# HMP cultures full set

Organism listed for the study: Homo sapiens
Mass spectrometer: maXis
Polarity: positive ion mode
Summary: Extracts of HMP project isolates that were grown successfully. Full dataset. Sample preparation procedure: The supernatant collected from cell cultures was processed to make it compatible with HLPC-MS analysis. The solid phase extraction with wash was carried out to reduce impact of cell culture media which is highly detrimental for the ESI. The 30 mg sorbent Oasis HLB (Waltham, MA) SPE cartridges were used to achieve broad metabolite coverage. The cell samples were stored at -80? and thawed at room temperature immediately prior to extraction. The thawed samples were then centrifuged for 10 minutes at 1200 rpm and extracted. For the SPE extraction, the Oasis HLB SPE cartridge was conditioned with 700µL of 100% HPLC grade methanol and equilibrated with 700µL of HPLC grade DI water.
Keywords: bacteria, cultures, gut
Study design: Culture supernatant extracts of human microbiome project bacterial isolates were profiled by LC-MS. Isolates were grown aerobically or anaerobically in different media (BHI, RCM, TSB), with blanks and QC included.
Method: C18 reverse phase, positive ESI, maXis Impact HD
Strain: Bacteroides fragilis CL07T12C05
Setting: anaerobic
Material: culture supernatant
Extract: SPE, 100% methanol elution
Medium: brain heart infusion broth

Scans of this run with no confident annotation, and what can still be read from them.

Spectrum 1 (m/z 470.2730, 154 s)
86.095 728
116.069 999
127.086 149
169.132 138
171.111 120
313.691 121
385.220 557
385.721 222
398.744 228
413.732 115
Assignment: By mass alone: 116.069 C5H10NO2+, 86.095 C5H12N+.

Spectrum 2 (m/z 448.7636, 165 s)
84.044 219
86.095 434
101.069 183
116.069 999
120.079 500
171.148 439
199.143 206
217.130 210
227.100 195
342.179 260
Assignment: By mass alone: 116.069 C5H10NO2+, 101.069 C4H9N2O+, 86.095 C5H12N+, 84.044 C4H6NO+.

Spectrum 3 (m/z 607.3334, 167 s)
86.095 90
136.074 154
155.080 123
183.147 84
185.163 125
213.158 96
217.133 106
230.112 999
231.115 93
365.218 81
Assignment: By mass alone: 86.095 C5H12N+.

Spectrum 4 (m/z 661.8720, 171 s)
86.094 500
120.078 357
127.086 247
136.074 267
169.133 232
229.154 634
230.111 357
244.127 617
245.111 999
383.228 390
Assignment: By mass alone: 127.086 C6H11N2O+.

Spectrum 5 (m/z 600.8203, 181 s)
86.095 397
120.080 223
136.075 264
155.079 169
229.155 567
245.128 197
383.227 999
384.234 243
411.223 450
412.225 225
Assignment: By mass alone: 136.075 C8H10NO+, 86.095 C5H12N+.

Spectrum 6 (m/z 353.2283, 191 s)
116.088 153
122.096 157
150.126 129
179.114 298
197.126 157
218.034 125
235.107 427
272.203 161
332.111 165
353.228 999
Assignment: By mass alone: 150.126 C10H16N+, 122.096 C8H12N+.

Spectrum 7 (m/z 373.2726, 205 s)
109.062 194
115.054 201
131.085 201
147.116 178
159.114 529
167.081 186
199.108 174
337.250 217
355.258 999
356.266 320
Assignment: The ion is C24H37O3+.

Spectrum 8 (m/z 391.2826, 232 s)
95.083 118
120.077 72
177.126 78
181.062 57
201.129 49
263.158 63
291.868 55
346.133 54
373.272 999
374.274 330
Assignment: Ion formula probably C24H39O4+. Estimated probability 0.59.

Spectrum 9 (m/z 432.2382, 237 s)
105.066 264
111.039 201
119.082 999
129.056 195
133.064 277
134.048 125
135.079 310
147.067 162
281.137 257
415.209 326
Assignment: Ion formula probably C24H34NO6+. Much of the strong signal is not assigned to this ion.

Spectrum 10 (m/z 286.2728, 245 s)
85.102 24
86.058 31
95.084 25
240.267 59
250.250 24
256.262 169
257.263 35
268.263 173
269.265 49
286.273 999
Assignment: C17H36NO2+; most likely C17H35NO2 as [M+H]+. No structure assigned. This scan alone may not settle the call. Estimated probability 0.74.

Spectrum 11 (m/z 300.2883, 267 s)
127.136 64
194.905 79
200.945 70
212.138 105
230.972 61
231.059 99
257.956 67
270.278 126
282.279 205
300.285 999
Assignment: Ion formula probably C18H38NO2+.

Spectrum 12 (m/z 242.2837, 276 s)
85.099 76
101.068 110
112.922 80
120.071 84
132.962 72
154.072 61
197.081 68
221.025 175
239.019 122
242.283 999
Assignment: The ion is C16H36N+.

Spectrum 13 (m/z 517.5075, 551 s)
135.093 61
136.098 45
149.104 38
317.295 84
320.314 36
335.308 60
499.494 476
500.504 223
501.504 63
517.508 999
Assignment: Ion formula probably C34H65N2O+. This scan alone may not settle the call. Estimated probability 0.70.

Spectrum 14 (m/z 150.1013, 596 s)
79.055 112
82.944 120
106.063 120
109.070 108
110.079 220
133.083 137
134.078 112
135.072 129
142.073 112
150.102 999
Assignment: No annotation.
